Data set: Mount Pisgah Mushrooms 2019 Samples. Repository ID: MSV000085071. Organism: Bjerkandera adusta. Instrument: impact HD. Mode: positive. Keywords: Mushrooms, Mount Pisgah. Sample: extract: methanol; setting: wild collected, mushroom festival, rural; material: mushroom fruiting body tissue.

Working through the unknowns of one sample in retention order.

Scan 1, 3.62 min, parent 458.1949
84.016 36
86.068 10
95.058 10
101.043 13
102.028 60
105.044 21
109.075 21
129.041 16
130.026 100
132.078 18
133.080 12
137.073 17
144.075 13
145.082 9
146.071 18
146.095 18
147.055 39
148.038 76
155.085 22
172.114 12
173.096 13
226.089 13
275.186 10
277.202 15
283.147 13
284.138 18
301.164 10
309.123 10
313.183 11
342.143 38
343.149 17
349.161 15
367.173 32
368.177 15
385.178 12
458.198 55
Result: Fragments with one fitting formula: 155.085 C12H11+, 146.071 C8H8N3+, 105.044 C6H5N2+.

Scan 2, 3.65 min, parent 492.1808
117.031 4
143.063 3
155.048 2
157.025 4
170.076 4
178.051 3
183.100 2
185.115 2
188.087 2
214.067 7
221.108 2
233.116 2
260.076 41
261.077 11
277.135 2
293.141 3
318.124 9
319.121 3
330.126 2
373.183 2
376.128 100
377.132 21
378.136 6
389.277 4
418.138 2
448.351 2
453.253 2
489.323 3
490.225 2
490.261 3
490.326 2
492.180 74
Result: Ranked ion formulas (unconfirmed): C23H30N3O7S+ 0.13.

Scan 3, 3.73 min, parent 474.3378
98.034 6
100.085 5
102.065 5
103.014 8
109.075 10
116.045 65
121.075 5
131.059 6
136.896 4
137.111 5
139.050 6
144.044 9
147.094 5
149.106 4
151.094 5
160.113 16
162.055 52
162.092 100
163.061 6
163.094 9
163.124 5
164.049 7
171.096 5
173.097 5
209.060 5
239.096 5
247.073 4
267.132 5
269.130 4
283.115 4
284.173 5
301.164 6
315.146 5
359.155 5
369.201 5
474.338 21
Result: Fragments with one fitting formula: 160.113 C11H14N+, 139.050 C6H7N2O2+.

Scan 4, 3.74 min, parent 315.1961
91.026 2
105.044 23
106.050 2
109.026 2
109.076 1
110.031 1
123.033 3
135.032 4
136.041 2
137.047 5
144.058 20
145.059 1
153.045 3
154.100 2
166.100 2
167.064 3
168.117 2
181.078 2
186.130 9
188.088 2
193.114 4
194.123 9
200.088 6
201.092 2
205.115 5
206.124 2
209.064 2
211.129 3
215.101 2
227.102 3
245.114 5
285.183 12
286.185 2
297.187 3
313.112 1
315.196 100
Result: Best ion formula, uncertain: C20H27O3+. A better scan would help confirm this.

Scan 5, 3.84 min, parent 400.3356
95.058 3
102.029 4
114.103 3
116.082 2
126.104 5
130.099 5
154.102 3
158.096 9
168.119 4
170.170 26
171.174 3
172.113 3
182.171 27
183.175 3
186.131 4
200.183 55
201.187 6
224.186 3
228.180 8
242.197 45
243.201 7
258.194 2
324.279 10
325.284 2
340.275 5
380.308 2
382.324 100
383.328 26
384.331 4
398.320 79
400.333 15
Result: Neutral losses: H2O to 382.324. Fragments with one fitting formula: 158.096 C11H12N+.

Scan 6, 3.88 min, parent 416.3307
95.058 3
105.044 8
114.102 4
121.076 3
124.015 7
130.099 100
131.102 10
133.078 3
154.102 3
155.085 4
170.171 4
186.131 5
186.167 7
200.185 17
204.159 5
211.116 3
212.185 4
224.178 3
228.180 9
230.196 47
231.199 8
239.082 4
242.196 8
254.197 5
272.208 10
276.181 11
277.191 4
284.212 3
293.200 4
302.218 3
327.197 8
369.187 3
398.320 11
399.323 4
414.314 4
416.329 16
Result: Neutral losses: H2O to 398.320. Fragments with one fitting formula: 105.044 C6H5N2+.

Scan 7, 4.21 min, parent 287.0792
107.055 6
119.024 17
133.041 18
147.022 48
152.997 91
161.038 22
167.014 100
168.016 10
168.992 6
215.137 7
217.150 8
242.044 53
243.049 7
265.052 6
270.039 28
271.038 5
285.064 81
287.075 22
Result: Ranked ion formulas (unconfirmed): C11H16N2O5P+ 0.12.

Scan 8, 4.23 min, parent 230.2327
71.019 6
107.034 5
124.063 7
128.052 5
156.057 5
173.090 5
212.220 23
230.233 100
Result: Neutral losses: H2O to 212.220.
